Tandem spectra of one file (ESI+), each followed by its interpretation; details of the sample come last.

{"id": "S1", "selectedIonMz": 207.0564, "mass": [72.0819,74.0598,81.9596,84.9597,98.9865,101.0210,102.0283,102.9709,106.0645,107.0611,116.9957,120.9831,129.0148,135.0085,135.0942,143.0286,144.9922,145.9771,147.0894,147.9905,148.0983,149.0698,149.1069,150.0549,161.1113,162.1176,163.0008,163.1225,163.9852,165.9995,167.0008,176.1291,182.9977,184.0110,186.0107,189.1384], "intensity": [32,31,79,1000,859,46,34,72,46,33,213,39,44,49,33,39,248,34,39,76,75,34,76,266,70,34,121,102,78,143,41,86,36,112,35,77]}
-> Likely calcium adduct ion: CaC9H13NO2+. tR 17 s.

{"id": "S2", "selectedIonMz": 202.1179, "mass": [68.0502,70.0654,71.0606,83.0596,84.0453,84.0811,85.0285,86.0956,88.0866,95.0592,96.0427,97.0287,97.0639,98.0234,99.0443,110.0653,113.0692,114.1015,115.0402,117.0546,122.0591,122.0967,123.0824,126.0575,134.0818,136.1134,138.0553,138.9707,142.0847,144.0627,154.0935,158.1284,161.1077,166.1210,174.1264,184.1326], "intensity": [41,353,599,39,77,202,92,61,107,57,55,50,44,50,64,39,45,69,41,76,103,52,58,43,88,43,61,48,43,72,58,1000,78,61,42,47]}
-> Tentatively 2-Oxo-5-(3,3-dimethylguanidine-1-yl)pentanoic acid, CN(C)C(N)=NCCCC(=O)C(=O)O (C8H15N3O3, [M+H]+). tR 23 s.
Peaks:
- 68.0502 C4H6N+
- 70.0654 C4H8N+
- 71.0606 C3H7N2+
- 84.0453 C4H6NO+
- 84.0811 C5H10N+
- 85.0285 C4H5O2+
- 86.0956 C5H12N+
- 88.0866 C3H10N3+
- 95.0592 C5H7N2+
- 96.0427 C5H6NO+
- 97.0287 C5H5O2+
- 97.0639 C6H9O+
- 98.0234 C4H4NO2+
- 99.0443 C5H7O2+
- 113.0692 C5H9N2O+ (loss of C3H7NO2)
- 114.1015 C5H12N3+ (loss of C3H4O3)
- 115.0402 C5H7O3+ (loss of C3H9N3)
- 117.0546 C5H9O3+ (loss of C3H7N3)
- 122.0591 C7H8NO+ (loss of CH8N2O2)
- 134.0818 C5H12NO3+ (loss of C3H4N2)
- 138.0553 C7H8NO2+ (loss of CH8N2O)
- 142.0847 C7H12NO2+ (loss of CH4N2O)
- 158.1284 C7H16N3O+ (loss of CO2)
Structure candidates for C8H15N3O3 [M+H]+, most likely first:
- 2-Oxo-5-(3,3-dimethylguanidine-1-yl)pentanoic acid, CN(C)C(N)=NCCCC(=O)C(=O)O (0.61)
- 5-(3,3'-dimethylguanidino)-2-oxopentanoate, CN=C(NC)NCCCC(=O)C(=O)O (0.11)
- 3-(dimethylaminocarbamoyl)-2-iminopentanoic acid, CCC(C(=N)C(=O)O)C(=O)NN(C)C (0.04)
- something else (0.24)

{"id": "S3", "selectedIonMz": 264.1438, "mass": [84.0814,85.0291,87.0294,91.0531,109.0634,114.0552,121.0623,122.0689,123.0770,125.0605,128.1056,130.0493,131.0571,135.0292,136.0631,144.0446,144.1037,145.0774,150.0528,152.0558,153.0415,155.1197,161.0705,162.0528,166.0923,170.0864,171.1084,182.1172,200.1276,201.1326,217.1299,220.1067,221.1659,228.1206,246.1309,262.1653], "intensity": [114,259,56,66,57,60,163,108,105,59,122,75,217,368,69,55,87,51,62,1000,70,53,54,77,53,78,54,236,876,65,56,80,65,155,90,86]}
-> C11H22NO6+; most likely C11H21NO6 as [M+H]+. No structure assigned. Likely class: Carboxylic acids and derivatives. This scan alone may not settle the call. tR 31 s.
Peaks:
- 84.0814 C5H10N+
- 85.0291 C4H5O2+
- 91.0531 C7H7+
- 109.0634 C7H9O+
- 114.0552 C5H8NO2+
- 125.0605 C7H9O2+
- 128.1056 C7H14NO+
- 130.0493 C5H8NO3+
- 135.0292 C4H7O5+
- 144.0446 C9H6NO+
- 144.1037 C7H14NO2+
- 152.0558 C4H10NO5+
- 153.0415 C4H9O6+
- 182.1172 C10H16NO2+ (loss of CH6O4)
- 200.1276 C10H18NO3+ (loss of CH2O2 + H2O)
Structure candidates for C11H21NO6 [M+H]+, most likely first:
- CC(C)CC(NCC(=O)C(O)C(O)CO)C(=O)O (0.17)
- CC(C)CC(NCC1(O)OCC(O)C1O)C(=O)O (in silico) (0.15)
- something else (0.68)

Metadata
Organism or sample type: Mus musculus
Mass spectrometer: maXis
Preparation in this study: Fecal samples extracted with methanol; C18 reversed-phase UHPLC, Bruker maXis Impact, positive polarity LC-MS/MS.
Extract: methanol
Material: feces
Method: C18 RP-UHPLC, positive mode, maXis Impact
Project: SEED Mouse Fecal
